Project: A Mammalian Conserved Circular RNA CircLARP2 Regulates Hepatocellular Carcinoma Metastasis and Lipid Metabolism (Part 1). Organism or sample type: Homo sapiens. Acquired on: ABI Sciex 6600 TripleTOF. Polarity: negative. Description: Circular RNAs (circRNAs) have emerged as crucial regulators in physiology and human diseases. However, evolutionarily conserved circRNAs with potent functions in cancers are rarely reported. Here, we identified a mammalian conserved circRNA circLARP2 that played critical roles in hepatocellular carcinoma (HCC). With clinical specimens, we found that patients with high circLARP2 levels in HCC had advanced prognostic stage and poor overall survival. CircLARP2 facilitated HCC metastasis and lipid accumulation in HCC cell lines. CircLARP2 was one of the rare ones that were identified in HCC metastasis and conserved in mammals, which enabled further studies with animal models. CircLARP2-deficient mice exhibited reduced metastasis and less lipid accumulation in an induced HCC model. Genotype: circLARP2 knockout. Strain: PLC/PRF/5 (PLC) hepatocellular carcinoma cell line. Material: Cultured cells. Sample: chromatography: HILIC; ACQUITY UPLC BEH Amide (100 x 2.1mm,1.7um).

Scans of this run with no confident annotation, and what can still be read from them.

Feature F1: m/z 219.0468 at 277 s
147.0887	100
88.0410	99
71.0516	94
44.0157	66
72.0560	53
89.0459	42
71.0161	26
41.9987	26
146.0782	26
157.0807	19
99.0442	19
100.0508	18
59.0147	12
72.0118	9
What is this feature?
By mass alone: 88.0410 C3H6NO2-, 59.0147 C2H3O2-. The spectrum may be mixed.

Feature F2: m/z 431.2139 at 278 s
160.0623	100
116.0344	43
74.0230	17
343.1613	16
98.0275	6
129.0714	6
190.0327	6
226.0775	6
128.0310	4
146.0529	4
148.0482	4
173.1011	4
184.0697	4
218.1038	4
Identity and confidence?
By mass alone: 129.0714 C10H9-, 116.0344 C4H6NO3-, 74.0230 C2H4NO2-. Often a marker: 74.0230 (glycinate); isomers are possible. The spectrum may be mixed.

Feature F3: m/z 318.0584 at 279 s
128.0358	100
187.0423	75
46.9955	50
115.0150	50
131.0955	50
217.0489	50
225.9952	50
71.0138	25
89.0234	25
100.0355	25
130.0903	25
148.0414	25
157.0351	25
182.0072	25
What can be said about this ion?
By mass alone: 89.0234 C3H5O3-, 71.0138 C3H3O2-. Often a marker: 89.0234 (lactate); isomers are possible. The spectrum may be mixed.
